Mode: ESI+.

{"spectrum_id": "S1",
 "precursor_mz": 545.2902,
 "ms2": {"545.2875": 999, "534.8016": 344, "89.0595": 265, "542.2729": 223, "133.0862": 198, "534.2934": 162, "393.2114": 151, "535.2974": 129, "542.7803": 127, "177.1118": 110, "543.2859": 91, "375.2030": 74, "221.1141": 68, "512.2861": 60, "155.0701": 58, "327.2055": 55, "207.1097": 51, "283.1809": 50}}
Small ions: 89.0595 C4H9O2+. Observed at 3.3 min.

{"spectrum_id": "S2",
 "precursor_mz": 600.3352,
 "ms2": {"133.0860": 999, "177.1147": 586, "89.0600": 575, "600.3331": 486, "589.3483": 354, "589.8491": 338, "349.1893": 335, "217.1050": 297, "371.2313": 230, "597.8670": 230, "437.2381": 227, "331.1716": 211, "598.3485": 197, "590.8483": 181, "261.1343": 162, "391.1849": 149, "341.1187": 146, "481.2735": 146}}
Small ions: 89.0600 C4H9O2+. Observed at 3.4 min.

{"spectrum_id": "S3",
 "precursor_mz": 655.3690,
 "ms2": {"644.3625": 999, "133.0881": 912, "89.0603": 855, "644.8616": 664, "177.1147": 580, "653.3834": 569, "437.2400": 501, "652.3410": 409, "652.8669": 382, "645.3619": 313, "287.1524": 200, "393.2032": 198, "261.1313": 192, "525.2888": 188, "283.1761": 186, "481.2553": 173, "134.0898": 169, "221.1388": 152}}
Small ions: 89.0603 C4H9O2+. Observed at 3.5 min.

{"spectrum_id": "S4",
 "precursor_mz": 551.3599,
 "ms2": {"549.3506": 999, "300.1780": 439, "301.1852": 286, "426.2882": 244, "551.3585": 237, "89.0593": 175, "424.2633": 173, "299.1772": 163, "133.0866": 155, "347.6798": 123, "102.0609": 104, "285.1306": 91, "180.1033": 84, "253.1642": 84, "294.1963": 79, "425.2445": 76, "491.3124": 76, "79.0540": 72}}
Small ions: 89.0593 C4H9O2+, 79.0540 C6H7+. Observed at 4.2 min.

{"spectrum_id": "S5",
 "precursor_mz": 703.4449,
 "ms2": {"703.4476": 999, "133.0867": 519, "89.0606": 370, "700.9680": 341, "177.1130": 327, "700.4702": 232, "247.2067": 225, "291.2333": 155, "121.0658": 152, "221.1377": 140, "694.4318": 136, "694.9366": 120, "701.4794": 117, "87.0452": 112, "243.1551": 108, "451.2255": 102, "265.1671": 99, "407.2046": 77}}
No confident match or formula. Observed at 6.3 min.

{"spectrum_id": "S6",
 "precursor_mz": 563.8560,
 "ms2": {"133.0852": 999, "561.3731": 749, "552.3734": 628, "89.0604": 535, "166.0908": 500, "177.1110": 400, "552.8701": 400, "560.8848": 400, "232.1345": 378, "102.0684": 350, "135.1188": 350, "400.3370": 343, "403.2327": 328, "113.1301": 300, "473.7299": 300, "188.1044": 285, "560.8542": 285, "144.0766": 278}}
Small ions: 89.0604 C4H9O2+. Observed at 6.7 min.

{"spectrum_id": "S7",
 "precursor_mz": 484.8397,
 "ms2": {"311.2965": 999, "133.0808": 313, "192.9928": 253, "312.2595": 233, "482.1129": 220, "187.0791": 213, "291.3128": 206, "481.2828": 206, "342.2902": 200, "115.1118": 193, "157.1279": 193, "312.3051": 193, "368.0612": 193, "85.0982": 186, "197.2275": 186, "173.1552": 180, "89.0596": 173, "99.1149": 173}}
Small ions: 115.1118 C7H15O+, 89.0596 C4H9O2+. Observed at 7.9 min.

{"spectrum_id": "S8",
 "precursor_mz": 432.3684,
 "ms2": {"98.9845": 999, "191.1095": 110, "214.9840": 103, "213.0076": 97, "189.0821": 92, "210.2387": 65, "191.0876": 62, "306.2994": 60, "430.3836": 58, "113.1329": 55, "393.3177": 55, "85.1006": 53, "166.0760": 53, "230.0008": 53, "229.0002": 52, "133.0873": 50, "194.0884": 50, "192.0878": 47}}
Small ions: 113.1329 C8H17+, 85.1006 C6H13+. Observed at 8.5 min.

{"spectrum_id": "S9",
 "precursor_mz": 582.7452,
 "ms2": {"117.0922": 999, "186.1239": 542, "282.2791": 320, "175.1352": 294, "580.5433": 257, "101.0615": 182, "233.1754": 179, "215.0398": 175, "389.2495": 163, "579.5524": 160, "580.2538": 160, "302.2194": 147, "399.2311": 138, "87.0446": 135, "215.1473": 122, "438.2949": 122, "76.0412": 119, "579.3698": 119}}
Small ions: 87.0446 C4H7O2+. Observed at 9.0 min.

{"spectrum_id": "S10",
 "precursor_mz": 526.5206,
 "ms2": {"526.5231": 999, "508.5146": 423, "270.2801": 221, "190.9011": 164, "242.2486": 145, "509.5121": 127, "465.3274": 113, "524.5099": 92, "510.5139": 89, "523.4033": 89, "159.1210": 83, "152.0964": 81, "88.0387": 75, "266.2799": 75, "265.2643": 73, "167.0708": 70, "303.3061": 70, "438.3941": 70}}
Small ions: 167.0708 C9H11O3+, 88.0387 C3H6NO2+. Observed at 9.7 min.

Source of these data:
Sample origin: Homo sapiens
Instrument: maXis impact HD
Method: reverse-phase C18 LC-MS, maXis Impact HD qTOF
Material: stool (fecal swab)
Extract: 90% ethanol-water
Data set: American Gut Phase 1 - Metabolomics
Accession: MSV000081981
